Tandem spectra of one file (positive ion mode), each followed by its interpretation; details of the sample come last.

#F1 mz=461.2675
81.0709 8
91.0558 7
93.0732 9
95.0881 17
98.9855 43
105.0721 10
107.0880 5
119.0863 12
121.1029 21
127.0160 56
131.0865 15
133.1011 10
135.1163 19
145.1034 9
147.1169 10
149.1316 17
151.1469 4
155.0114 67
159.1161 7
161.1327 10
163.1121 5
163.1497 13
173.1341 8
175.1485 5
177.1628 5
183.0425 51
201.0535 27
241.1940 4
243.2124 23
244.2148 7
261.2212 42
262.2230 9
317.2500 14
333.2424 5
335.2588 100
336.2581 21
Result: [M+H]+ of C23H41O7P; a weak lead is CCC=CCC=CCC=CCCCCCCCC(=O)OCC(O)COP(=O)(O)OCC or something close to it. Likely class: Glycerophospholipids. Confidence 0.52. Retention time: 6.2 min.
Peak formulas, by exact mass: 81.0709 C6H9+; 98.9855 H4O4P+; 119.0863 C9H11+; 127.0160 C2H8O4P+; 131.0865 C10H11+; 133.1011 C10H13+; 147.1169 C11H15+; 155.0114 C3H8O5P+; 161.1327 C12H17+; 163.1121 C11H15O+; 163.1497 C12H19+; 173.1341 C13H17+; 175.1485 C13H19+; 183.0425 C5H12O5P+; 201.0535 C5H14O6P+; 243.2124 C18H27+; 261.2212 C18H29O+; 317.2500 C21H33O2+ (loss of C2H9O5P); 333.2424 C21H33O3+ (loss of C2H9O4P); 335.2588 C21H35O3+ (loss of C2H7O4P)
Candidates for C23H41O7P [M+H]+, with the chance of each: CCC=CCC=CCC=CCCCCCCCC(=O)OCC(O)COP(=O)(O)OCC 0.25; CCC=CCC=CCC=CCCCCCCCC(=O)OC(CO)COP(=O)(O)OCC (in silico) 0.04; something else 0.71

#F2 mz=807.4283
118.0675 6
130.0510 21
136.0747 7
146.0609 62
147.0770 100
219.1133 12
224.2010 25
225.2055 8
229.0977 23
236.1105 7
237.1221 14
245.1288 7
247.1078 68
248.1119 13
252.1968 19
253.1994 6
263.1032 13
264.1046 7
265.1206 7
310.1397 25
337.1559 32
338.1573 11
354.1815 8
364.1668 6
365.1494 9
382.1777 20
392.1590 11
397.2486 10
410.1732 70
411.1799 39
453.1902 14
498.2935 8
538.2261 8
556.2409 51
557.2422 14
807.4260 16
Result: Small ions: 147.0770 C5H11N2O3+, 130.0510 C5H8NO3+. No confident formula. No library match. Retention time: 6.2 min.

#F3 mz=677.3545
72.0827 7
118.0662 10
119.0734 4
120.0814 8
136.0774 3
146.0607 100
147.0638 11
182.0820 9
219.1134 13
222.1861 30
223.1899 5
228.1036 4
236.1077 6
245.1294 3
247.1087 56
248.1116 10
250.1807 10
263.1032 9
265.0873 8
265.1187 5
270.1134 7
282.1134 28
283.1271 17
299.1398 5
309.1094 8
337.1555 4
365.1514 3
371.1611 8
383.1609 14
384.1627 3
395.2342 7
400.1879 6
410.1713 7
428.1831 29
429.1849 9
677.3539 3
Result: Small ions: 120.0814 C8H10N+, 118.0662 C8H8N+. No confident formula. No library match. Retention time: 6.2 min.

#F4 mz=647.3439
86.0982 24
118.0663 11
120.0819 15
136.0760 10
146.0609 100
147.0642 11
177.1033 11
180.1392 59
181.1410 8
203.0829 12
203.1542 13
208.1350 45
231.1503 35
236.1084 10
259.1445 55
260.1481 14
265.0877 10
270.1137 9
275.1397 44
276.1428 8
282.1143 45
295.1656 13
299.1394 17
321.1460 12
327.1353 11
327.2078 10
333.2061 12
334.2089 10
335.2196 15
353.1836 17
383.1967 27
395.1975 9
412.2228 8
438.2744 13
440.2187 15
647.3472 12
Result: Small ions: 120.0819 C8H10N+, 118.0663 C8H8N+. No confident formula. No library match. Retention time: 6.2 min.

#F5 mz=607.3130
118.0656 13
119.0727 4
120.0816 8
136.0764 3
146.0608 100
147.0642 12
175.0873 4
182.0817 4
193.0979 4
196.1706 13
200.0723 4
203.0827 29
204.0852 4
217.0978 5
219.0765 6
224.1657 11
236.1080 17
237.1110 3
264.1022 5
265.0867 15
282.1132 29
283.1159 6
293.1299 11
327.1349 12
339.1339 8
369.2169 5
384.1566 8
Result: Small ions: 120.0816 C8H10N+, 118.0656 C8H8N+. No confident formula. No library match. Retention time: 6.2 min.

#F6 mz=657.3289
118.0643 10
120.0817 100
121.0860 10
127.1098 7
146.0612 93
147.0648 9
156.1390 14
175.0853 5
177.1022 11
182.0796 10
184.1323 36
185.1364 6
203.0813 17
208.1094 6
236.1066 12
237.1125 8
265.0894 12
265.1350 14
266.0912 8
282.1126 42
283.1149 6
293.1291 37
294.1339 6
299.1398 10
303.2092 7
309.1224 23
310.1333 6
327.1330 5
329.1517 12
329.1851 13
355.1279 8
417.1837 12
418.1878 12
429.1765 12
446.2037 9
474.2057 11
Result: Best ion formula, uncertain: C37H45N4O7+. Confidence 0.57. Retention time: 6.2 min.
Peak formulas, by exact mass: 120.0817 C8H10N+; 146.0612 C9H8NO+; 156.1390 C9H18NO+; 177.1022 C10H13N2O+; 203.0813 C11H11N2O2+; 208.1094 C10H14N3O2+; 237.1125 C13H17O4+; 265.0894 C20H11N+•; 265.1350 C17H17N2O+; 282.1126 C17H16NO3+; 293.1291 C18H17N2O2+; 299.1398 C17H19N2O3+; 303.2092 C18H27N2O2+; 329.1517 C18H21N2O4+; 355.1279 C14H19N4O7+; 417.1837 C25H25N2O4+; 418.1878 C22H28NO7+; 429.1765 C21H25N4O6+; 474.2057 C27H28N3O5+ (loss of C10H17NO2)

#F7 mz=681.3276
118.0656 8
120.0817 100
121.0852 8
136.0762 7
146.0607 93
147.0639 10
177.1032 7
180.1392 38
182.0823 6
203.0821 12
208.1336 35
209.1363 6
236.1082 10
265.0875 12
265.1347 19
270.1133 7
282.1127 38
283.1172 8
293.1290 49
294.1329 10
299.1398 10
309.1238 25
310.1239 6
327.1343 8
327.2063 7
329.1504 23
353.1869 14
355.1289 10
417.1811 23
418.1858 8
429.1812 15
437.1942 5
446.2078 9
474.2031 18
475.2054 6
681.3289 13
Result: Small ions: 120.0817 C8H10N+, 118.0656 C8H8N+. No confident formula. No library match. Retention time: 6.3 min.

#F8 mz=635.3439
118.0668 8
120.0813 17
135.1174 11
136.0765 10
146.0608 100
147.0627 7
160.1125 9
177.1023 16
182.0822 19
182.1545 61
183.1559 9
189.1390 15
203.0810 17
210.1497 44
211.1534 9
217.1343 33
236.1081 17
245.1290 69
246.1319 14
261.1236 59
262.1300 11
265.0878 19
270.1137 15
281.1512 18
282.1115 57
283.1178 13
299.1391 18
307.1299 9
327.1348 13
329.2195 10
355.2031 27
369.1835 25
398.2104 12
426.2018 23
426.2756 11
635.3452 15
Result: Small ions: 160.1125 C11H14N+, 136.0765 C8H10NO+, 135.1174 C10H15+, 120.0813 C8H10N+. No confident formula. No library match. Retention time: 6.3 min.

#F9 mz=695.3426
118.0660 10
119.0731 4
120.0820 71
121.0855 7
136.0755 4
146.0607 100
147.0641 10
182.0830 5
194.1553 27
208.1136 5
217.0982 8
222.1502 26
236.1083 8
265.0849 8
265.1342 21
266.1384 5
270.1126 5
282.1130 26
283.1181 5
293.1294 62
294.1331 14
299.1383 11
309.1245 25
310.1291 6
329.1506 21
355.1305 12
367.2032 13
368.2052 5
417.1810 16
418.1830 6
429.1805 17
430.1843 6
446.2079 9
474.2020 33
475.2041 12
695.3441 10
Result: Small ions: 120.0820 C8H10N+, 118.0660 C8H8N+. No confident formula. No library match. Retention time: 6.5 min.

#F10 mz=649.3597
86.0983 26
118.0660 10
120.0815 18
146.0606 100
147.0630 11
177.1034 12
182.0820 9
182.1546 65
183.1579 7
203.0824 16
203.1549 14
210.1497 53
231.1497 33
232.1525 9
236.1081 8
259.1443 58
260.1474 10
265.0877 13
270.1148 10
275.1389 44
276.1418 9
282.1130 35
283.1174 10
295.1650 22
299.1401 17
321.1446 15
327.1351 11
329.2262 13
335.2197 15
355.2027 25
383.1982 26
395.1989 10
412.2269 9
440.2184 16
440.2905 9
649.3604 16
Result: Small ions: 120.0815 C8H10N+, 118.0660 C8H8N+. No confident formula. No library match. Retention time: 6.5 min.

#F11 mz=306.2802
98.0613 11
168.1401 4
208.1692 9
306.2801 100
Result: Best ion formula, uncertain: C20H36NO+. Retention time: 6.5 min.

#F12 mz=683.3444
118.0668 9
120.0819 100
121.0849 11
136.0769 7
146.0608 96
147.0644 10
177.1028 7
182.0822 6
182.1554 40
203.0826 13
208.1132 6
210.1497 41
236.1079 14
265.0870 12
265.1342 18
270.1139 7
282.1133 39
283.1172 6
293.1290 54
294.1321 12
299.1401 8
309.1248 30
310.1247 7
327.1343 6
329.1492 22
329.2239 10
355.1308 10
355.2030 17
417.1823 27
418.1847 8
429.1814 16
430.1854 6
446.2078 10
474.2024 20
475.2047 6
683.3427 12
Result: Small ions: 136.0769 C8H10NO+, 120.0819 C8H10N+. No confident formula. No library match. Retention time: 6.6 min.

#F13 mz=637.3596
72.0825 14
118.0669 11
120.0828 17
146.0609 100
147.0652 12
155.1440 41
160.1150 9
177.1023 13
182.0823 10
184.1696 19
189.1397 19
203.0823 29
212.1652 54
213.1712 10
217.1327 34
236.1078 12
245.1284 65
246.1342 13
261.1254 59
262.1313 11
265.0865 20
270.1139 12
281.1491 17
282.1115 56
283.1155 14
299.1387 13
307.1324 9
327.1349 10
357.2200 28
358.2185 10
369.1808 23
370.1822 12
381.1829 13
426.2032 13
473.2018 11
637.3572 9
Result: Small ions: 155.1440 C10H19O+. No confident formula. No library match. Retention time: 6.6 min.

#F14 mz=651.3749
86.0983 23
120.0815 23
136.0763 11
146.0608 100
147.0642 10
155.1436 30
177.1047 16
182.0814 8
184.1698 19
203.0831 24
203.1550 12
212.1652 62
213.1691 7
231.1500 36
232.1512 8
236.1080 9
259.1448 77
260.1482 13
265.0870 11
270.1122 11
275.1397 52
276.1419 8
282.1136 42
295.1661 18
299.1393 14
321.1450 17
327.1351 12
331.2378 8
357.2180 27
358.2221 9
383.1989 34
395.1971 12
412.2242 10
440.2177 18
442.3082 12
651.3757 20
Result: Small ions: 120.0815 C8H10N+. No confident formula. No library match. Retention time: 6.7 min.

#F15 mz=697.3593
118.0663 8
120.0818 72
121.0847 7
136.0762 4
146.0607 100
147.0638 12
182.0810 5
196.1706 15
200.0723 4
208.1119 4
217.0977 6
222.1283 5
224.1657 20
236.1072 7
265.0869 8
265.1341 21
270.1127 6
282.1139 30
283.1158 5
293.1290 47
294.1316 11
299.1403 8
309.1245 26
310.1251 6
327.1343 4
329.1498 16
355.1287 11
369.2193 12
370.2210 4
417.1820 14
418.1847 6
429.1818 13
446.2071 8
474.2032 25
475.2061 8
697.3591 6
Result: Best ion formula, uncertain: C40H49N4O7+. Confidence 0.65. Retention time: 6.8 min.
Peak formulas, by exact mass: 118.0663 C8H8N+; 120.0818 C8H10N+; 136.0762 C8H10NO+; 146.0607 C9H8NO+; 182.0810 C9H12NO3+; 196.1706 C12H22NO+; 217.0977 C12H13N2O2+; 222.1283 C16H16N+; 224.1657 C13H22NO2+; 236.1072 C16H14NO+; 265.0869 C17H13O3+; 265.1341 C17H17N2O+; 270.1127 C16H16NO3+; 282.1139 C17H16NO3+; 293.1290 C18H17N2O2+; 299.1403 C17H19N2O3+; 309.1245 C18H17N2O3+; 329.1498 C18H21N2O4+; 355.1287 C19H19N2O5+; 369.2193 C22H29N2O3+; 417.1820 C25H25N2O4+; 429.1818 C26H25N2O4+; 474.2032 C27H28N3O5+; 697.3591 precursor

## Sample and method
Source given for the study: food metagenome
Acquired on: maXis
Study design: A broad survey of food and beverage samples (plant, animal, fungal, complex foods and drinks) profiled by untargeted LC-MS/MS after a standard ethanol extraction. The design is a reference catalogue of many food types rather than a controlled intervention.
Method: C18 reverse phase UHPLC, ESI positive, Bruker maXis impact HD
Food category: food_source_plant
Setting: solid material, frozen
Material: Mung_beans_NS_as_to_fat_added_in_cooking
Extract: ethanol-water (19:1)
Data set: GFOP - Food - Beverage - Data set 1
Tags: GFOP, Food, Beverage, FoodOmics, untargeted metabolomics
